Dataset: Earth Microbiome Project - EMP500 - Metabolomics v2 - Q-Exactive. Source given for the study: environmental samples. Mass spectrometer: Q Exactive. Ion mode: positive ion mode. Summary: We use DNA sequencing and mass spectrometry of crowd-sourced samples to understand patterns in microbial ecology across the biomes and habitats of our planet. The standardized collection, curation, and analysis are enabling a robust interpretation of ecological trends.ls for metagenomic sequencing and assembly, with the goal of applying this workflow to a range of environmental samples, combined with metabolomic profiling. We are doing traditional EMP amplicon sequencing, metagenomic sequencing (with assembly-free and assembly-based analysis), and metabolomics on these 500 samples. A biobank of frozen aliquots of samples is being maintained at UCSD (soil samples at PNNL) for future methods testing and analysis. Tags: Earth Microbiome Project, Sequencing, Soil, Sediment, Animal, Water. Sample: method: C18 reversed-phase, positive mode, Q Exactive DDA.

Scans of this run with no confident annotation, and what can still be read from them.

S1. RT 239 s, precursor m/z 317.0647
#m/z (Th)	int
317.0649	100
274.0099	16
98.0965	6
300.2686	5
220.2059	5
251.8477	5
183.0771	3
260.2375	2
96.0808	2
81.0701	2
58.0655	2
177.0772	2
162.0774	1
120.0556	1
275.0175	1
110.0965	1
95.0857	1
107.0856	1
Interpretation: Small ions: 162.0774 C7H8N5+, 98.0965 C6H12N+, 96.0808 C6H10N+, 81.0701 C6H9+, 58.0655 C3H8N+. No confident formula. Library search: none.

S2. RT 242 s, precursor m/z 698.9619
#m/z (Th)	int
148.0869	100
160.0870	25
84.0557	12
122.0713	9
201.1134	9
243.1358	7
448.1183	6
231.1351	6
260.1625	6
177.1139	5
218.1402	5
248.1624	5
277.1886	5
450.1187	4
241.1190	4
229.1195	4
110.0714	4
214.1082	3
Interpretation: Small ions: 160.0870 C9H10N3+, 148.0869 C8H10N3+, 122.0713 C6H8N3+, 84.0557 C3H6N3+. No confident formula. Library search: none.

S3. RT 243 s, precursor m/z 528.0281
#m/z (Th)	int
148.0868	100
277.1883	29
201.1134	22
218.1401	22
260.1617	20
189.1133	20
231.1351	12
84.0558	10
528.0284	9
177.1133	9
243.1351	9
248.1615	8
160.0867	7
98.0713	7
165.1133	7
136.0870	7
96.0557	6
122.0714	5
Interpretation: Small ions: 165.1133 C8H13N4+, 160.0867 C9H10N3+, 148.0868 C8H10N3+, 98.0713 C4H8N3+, 84.0558 C3H6N3+. No confident formula. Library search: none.

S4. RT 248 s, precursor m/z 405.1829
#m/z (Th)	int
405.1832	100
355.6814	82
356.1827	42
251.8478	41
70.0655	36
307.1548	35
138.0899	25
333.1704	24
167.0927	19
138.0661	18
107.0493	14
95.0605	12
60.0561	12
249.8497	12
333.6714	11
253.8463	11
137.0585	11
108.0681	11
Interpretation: Small ions: 167.0927 C7H11N4O+, 138.0661 C6H8N3O+, 107.0493 C7H7O+, 95.0605 C5H7N2+, 70.0655 C4H8N+. No confident formula. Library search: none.

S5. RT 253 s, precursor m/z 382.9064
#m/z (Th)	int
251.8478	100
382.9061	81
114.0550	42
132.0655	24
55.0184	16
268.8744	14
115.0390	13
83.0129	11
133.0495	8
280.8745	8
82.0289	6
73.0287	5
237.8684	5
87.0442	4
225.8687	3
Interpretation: Small ions: 133.0495 C5H9O4+, 132.0655 C5H10NO3+, 115.0390 C5H7O3+, 114.0550 C5H8NO2+, 83.0129 C4H3O2+. No confident formula. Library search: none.

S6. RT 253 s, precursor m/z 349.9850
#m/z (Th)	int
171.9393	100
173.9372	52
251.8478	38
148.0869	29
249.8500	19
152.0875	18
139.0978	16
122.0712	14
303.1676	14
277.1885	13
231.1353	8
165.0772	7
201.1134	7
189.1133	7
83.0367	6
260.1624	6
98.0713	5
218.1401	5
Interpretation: Small ions: 148.0869 C8H10N3+, 139.0978 C6H11N4+, 122.0712 C6H8N3+, 98.0713 C4H8N3+. No confident formula. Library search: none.

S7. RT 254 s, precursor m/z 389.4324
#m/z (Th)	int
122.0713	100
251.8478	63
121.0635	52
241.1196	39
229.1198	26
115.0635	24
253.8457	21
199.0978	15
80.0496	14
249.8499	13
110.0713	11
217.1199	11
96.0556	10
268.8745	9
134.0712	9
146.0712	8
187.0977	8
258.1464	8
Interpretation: Small ions: 134.0712 C7H8N3+, 122.0713 C6H8N3+, 110.0713 C5H8N3+, 96.0556 C4H6N3+, 80.0496 C5H6N+. No confident formula. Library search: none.

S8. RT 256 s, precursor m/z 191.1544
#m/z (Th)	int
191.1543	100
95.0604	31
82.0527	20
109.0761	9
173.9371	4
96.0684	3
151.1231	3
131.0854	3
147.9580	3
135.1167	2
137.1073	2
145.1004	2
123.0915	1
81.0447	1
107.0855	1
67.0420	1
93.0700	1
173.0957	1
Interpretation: Main product ions: 151.1231 C9H15N2+, 109.0761 C6H9N2+, 95.0604 C5H7N2+. Ion C12H19N2+, likely [M+H]+ of C12H18N2; structure open. (p = 0.84)

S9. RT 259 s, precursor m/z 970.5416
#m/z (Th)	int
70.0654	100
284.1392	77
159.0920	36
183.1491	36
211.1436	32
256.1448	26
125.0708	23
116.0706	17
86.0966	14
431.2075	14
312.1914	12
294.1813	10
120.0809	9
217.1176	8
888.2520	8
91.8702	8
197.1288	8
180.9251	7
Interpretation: Small ions: 159.0920 C10H11N2+, 125.0708 C6H9N2O+, 116.0706 C5H10NO2+, 86.0966 C5H12N+, 70.0654 C4H8N+. No confident formula. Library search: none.

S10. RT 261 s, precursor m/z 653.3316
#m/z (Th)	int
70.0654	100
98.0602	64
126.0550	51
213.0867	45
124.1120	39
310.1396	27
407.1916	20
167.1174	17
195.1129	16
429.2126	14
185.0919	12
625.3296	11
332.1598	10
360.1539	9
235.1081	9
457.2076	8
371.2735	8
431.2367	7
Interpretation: Small ions: 167.1174 C9H15N2O+, 126.0550 C6H8NO2+, 124.1120 C8H14N+, 98.0602 C5H8NO+, 70.0654 C4H8N+. No confident formula. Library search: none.

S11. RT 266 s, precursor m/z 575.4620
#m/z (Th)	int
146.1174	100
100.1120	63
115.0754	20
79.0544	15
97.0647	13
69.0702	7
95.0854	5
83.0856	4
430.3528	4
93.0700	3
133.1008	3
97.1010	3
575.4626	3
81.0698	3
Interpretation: Small ions: 146.1174 C7H16NO2+, 115.0754 C6H11O2+, 100.1120 C6H14N+, 97.0647 C6H9O+, 79.0544 C6H7+. Formula candidates: C31H63N2O7+ 0.43. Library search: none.

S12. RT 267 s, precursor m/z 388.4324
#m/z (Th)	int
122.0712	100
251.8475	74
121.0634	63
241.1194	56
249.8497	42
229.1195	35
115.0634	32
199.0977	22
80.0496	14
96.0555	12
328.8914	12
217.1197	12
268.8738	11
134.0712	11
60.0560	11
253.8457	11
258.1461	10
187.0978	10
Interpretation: Small ions: 134.0712 C7H8N3+, 122.0712 C6H8N3+, 96.0555 C4H6N3+, 80.0496 C5H6N+. No confident formula. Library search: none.

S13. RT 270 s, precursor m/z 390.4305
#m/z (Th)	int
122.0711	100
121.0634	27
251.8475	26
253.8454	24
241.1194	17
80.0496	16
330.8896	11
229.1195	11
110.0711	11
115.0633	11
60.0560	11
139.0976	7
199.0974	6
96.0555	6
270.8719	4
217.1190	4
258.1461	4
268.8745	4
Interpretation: Small ions: 139.0976 C6H11N4+, 122.0711 C6H8N3+, 110.0711 C5H8N3+, 96.0555 C4H6N3+, 80.0496 C5H6N+. No confident formula. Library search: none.

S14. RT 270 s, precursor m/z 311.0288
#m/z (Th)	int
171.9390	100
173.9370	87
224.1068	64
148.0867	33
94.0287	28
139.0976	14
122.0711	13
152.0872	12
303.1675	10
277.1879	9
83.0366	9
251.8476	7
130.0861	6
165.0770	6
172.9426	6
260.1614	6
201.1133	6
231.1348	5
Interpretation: Small ions: 130.0861 C6H12NO2+, 94.0287 C5H4NO+. No confident formula. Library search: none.

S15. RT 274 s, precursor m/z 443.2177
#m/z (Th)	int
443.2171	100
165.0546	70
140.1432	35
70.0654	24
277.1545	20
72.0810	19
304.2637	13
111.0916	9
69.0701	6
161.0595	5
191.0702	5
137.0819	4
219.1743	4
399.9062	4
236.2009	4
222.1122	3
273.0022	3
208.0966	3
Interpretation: Composition C24H31N2O6+; not identified further. This scan alone may not settle the call. (p = 0.95)
